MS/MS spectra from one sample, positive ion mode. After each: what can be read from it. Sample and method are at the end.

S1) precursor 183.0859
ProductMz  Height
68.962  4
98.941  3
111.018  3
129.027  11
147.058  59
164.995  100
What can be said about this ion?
Reads as inorganic or metal-containing ion. This scan alone may not settle the call. Estimated probability 0.78. The spectrum may be mixed. It comes off at 20.0 min. Energy setting: 35.

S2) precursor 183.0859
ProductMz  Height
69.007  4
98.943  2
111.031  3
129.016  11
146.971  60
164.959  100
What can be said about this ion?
Reads as inorganic or metal-containing ion. This scan alone may not settle the call. Estimated probability 0.78. The spectrum may be mixed. It comes off at 19.8 min. Energy setting: 35.

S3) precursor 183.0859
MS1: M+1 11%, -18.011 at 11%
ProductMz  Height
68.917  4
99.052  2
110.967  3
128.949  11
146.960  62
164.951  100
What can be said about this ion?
Reads as inorganic or metal-containing ion. This scan alone may not settle the call. Estimated probability 0.78. It comes off at 20.2 min. Energy setting: 35.

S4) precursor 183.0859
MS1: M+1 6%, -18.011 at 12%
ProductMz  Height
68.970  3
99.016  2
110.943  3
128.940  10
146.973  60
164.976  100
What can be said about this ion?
Reads as inorganic or metal-containing ion. Estimated probability 0.80. It comes off at 19.9 min. Energy setting: 35.

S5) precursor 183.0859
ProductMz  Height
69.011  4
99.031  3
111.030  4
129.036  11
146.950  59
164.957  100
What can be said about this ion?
Reads as inorganic or metal-containing ion. This scan alone may not settle the call. Estimated probability 0.78. The spectrum may be mixed. It comes off at 20.0 min. Energy setting: 35.

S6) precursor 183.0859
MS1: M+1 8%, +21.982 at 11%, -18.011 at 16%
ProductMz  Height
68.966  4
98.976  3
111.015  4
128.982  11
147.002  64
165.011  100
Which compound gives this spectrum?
Reads as inorganic or metal-containing ion. This scan alone may not settle the call. Estimated probability 0.78. It comes off at 20.0 min. Energy setting: 35.

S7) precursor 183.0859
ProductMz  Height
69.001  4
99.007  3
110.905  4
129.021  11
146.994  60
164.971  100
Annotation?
Tentative composition C6H15O6+. Much of the strong signal is not assigned to this ion. The spectrum may be mixed. It comes off at 20.9 min. Energy setting: 35.

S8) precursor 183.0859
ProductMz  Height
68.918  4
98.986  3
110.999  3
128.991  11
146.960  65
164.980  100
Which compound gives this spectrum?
Reads as inorganic or metal-containing ion. This scan alone may not settle the call. Estimated probability 0.78. The spectrum may be mixed. It comes off at 20.4 min. Energy setting: 35.

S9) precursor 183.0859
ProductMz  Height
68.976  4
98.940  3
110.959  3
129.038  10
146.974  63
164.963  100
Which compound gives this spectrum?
Reads as inorganic or metal-containing ion. This scan alone may not settle the call. Estimated probability 0.78. The spectrum may be mixed. It comes off at 20.5 min. Energy setting: 35.

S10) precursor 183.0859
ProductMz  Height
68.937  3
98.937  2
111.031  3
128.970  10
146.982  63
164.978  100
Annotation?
Reads as inorganic or metal-containing ion. This scan alone may not settle the call. Estimated probability 0.78. The spectrum may be mixed. It comes off at 19.8 min. Energy setting: 35.

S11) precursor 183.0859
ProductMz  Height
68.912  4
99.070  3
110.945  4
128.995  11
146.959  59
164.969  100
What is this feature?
Reads as inorganic or metal-containing ion. This scan alone may not settle the call. Estimated probability 0.78. The spectrum may be mixed. It comes off at 20.1 min. Energy setting: 35.

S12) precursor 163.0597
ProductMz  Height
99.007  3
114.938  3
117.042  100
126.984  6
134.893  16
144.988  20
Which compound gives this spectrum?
Tentative composition C6H11O5+. This scan alone may not settle the call. Much of the strong signal is not assigned to this ion. The spectrum may be mixed. It comes off at 20.1 min. Energy setting: 35.

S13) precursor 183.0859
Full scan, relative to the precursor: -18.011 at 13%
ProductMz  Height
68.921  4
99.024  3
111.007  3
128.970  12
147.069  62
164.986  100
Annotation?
Reads as inorganic or metal-containing ion. This scan alone may not settle the call. Estimated probability 0.78. It comes off at 20.3 min. Energy setting: 35.

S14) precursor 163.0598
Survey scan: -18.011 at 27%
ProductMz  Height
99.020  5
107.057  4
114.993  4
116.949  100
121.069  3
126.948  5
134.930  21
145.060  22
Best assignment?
Tentative composition C6H11O5+. Much of the strong signal is not assigned to this ion. It comes off at 19.9 min. Energy setting: 35.

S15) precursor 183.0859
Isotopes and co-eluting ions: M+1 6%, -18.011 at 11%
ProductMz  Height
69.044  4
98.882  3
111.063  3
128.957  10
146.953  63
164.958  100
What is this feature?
Reads as inorganic or metal-containing ion. This scan alone may not settle the call. Estimated probability 0.78. It comes off at 20.5 min. Energy setting: 35.

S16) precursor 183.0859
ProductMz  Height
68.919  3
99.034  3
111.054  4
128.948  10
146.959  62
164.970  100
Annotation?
Reads as inorganic or metal-containing ion. This scan alone may not settle the call. Estimated probability 0.78. The spectrum may be mixed. It comes off at 20.4 min. Energy setting: 35.

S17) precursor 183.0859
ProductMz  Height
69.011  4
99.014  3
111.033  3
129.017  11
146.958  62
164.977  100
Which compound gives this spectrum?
Reads as inorganic or metal-containing ion. This scan alone may not settle the call. Estimated probability 0.78. The spectrum may be mixed. It comes off at 19.9 min. Energy setting: 35.

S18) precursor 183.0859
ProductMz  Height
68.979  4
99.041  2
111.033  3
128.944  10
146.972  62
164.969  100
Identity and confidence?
Reads as inorganic or metal-containing ion. This scan alone may not settle the call. Estimated probability 0.78. The spectrum may be mixed. It comes off at 20.3 min. Energy setting: 35.

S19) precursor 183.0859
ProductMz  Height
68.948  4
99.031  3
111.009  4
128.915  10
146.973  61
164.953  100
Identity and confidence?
Reads as inorganic or metal-containing ion. This scan alone may not settle the call. Estimated probability 0.78. The spectrum may be mixed. It comes off at 19.8 min. Energy setting: 35.

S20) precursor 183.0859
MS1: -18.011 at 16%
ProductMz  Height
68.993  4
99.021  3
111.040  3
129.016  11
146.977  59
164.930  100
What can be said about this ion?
Reads as inorganic or metal-containing ion. This scan alone may not settle the call. Estimated probability 0.78. It comes off at 20.5 min. Energy setting: 35.

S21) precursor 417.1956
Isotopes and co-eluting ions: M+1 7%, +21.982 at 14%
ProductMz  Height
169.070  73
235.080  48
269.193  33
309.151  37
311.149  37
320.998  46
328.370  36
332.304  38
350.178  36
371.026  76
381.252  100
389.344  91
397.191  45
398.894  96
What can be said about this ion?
Neutral losses: HF to 397.191. It comes off at 21.9 min. Energy setting: 35.

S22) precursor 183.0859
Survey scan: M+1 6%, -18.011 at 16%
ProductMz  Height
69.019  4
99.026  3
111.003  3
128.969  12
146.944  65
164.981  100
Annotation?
Reads as inorganic or metal-containing ion. This scan alone may not settle the call. Estimated probability 0.78. It comes off at 20.0 min. Energy setting: 35.

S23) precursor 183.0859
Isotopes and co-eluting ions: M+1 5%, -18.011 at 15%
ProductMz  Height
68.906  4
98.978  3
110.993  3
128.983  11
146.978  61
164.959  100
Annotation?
Reads as inorganic or metal-containing ion. This scan alone may not settle the call. Estimated probability 0.78. It comes off at 20.1 min. Energy setting: 35.

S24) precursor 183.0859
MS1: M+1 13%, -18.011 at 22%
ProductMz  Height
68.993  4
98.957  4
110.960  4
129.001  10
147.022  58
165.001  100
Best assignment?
Reads as inorganic or metal-containing ion. This scan alone may not settle the call. Estimated probability 0.78. It comes off at 19.9 min. Energy setting: 35.

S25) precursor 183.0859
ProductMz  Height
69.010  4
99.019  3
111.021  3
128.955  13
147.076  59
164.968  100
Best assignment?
Reads as inorganic or metal-containing ion. This scan alone may not settle the call. Estimated probability 0.78. The spectrum may be mixed. It comes off at 20.2 min. Energy setting: 35.

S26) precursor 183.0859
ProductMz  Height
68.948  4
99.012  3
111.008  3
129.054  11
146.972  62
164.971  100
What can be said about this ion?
Reads as inorganic or metal-containing ion. This scan alone may not settle the call. Estimated probability 0.78. The spectrum may be mixed. It comes off at 20.2 min. Energy setting: 35.

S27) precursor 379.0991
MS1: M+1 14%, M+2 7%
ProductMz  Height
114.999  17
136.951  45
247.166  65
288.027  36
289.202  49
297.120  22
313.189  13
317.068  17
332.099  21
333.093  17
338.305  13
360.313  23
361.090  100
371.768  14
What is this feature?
Neutral losses: H2O to 361.090, CH2O2 to 333.093. It comes off at 22.1 min. Energy setting: 35.

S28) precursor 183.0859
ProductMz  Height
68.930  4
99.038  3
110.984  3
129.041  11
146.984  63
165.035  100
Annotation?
Reads as inorganic or metal-containing ion. This scan alone may not settle the call. Estimated probability 0.78. The spectrum may be mixed. It comes off at 20.4 min. Energy setting: 35.

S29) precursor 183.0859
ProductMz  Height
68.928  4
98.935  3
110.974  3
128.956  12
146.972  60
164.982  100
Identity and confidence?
Reads as inorganic or metal-containing ion. This scan alone may not settle the call. Estimated probability 0.78. The spectrum may be mixed. It comes off at 20.4 min. Energy setting: 35.

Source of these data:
Listed for the study as a whole: Petroselinum crispum, blank sample
MS platform: LTQ-FT (Thermo Fisher Scientific)
Sample metadata: tissue: shoot; treatment: cultivation shelf grown, 34S labeled; organism: Petroselinum crispum
Study: LC-MS analysis of parsley
